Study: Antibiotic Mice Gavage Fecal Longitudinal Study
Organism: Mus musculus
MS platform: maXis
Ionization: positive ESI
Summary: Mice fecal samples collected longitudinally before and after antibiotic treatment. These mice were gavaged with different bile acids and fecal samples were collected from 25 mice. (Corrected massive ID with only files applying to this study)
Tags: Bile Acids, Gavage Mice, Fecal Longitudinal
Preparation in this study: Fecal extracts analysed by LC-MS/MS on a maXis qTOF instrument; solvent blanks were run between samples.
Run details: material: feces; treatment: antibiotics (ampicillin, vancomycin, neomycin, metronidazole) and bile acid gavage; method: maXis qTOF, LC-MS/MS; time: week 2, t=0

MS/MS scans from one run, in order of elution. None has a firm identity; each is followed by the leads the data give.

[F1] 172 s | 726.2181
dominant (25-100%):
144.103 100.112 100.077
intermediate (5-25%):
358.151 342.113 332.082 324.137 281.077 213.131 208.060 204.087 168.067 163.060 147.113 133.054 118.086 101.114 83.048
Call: Small ions: 147.113 C6H15N2O2+, 118.086 C5H12NO2+, 100.112 C6H14N+, 100.077 C5H10NO+.

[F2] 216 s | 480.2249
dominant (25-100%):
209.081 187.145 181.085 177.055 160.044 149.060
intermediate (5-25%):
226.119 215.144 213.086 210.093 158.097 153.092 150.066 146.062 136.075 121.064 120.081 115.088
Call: Best ion formula, uncertain: C24H34NO9+. A better scan would help confirm this. (p = 0.72).
Assigned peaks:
  226.119 C12H18O4+•
  215.144 C15H19O+
  210.093 C14H12NO+
  209.081 C11H13O4+
  177.055 C10H9O3+
  158.097 C11H12N+
  153.092 C9H13O2+
  149.060 C9H9O2+
  121.064 C8H9O+

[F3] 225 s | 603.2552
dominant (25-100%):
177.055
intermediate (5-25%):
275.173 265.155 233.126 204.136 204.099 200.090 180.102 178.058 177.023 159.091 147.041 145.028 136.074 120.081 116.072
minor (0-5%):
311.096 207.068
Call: C30H39N2O11+; most likely C30H38N2O11 as [M+H]+. No structure assigned. A better scan would help confirm this. (p = 0.87).
Ranked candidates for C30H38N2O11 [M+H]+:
  COc1cc(C=CC(=O)NCCCCNC(=O)C=Cc2ccc(OC3OC(CO)C(O)C(O)C3O)c(OC)c2)ccc1O (in silico), p=0.13
  other, p=0.87
Assigned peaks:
  311.096 C11H19O10+
  265.155 C14H21N2O3+
  180.102 C10H14NO2+
  177.055 C10H9O3+
  159.091 C10H11N2+
  145.028 C9H5O2+
  120.081 C8H10N+

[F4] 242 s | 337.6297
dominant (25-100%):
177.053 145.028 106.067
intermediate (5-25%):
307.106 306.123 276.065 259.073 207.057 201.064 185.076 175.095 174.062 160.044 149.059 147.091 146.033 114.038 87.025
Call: Not annotated.

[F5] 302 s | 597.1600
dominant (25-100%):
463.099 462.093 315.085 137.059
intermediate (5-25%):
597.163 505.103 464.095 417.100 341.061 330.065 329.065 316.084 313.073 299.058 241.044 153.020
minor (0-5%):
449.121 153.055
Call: Best ion formula, uncertain: C30H29O13+. (p = 0.64).
Assigned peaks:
  597.163 precursor
  462.093 C25H18O9+•
  417.100 C17H21O12+
  329.065 C17H13O7+
  315.085 C17H15O6+
  153.055 C8H9O3+
  137.059 C8H9O2+

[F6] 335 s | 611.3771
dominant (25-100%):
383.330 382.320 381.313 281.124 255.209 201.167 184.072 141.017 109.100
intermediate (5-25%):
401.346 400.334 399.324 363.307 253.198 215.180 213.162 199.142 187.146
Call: Ion formula C33H55O10+; adduct and structure open. A better scan would help confirm this.

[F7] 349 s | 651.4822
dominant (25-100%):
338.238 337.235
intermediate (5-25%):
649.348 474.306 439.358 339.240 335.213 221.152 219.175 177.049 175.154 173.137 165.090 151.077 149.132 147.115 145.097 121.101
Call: Small ions: 149.132 C11H17+, 145.097 C6H13N2O2+, 121.101 C9H13+.

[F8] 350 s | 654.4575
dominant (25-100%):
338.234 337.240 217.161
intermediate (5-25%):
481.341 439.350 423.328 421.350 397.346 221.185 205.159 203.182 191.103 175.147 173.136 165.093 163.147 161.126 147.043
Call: No confident match or formula.

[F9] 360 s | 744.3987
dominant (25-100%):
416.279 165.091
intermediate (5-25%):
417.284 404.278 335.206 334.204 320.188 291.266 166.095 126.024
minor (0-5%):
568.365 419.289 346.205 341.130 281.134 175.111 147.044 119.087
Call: C37H62NO12S+; most likely C37H61NO12S as [M+H]+. No structure assigned. (p = 0.86).
Ranked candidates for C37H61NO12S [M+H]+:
  Cc1c(C)c2c(c(C)c1OC1OC(C(=O)O)C(O)C(O)C1O)CCC(C)(CCCC(C)CCCC(C)CCCC(C)C(=O)NCCS(=O)(=O)O)O2 (in silico), p=0.21
  other, p=0.79
Assigned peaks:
  416.279 C25H38NO4+
  404.278 C24H38NO4+
  334.204 C16H32NO4S+
  175.111 C12H15O+
  165.091 C10H13O2+

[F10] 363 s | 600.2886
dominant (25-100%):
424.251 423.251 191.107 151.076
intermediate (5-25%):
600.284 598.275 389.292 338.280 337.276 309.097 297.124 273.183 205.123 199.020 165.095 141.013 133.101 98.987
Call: Best ion formula, uncertain: C31H44NaO10+. The selected precursor is its M+1 isotope peak. (p = 0.65)

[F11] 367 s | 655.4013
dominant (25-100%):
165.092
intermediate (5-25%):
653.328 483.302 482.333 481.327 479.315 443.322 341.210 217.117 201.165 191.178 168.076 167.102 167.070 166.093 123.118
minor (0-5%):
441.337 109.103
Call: Best ion formula, uncertain: C35H59O11+. A better scan would help confirm this. (p = 0.76).
Assigned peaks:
  441.337 C29H45O3+
  341.210 C22H29O3+
  201.165 C15H21+
  167.070 C9H11O3+
  165.092 C10H13O2+

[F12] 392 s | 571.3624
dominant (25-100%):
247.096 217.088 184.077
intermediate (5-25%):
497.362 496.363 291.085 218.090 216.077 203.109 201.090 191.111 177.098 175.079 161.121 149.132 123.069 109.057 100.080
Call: Neutral losses: C2H2O3 to 497.362. Small ions: 149.132 C11H17+.

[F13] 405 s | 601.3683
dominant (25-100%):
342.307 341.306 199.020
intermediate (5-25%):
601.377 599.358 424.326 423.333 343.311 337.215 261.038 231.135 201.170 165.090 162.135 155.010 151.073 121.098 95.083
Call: Best ion formula, uncertain: C33H54NaO8+. A better scan would help confirm this. (p = 0.74).
Assigned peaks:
  601.377 precursor
  423.333 C22H47O7+
  341.306 C21H41O3+
  337.215 C21H30NaO2+
  231.135 C13H20NaO2+
  165.090 C10H13O2+
  151.073 C7H12NaO2+

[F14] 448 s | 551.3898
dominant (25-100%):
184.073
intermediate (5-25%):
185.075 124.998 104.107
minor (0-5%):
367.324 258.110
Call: [M+H]+ of LPC 20:1, C28H56NO7P. The selected precursor is its M+1 isotope peak. (p = 0.93)

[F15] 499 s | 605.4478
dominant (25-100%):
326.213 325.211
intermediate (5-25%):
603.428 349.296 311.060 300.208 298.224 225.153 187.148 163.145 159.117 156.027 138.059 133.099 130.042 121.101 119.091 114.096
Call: Small ions: 159.117 C12H15+, 121.101 C9H13+.

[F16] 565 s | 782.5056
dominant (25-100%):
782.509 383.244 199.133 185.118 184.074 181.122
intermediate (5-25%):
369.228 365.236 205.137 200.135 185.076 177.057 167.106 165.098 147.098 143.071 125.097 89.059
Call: Small ions: 143.071 C7H11O3+, 89.059 C4H9O2+. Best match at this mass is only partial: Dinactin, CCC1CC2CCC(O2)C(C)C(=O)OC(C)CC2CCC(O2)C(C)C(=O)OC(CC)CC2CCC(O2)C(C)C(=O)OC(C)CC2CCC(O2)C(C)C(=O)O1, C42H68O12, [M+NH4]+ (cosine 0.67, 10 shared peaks).

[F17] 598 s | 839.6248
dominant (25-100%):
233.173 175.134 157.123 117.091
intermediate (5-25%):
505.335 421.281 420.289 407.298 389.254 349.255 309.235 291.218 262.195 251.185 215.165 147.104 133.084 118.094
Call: Small ions: 157.123 C9H17O2+.

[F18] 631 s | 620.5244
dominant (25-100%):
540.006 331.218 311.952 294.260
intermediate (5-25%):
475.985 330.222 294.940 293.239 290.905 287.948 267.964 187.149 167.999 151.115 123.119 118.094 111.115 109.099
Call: No confident match or formula.
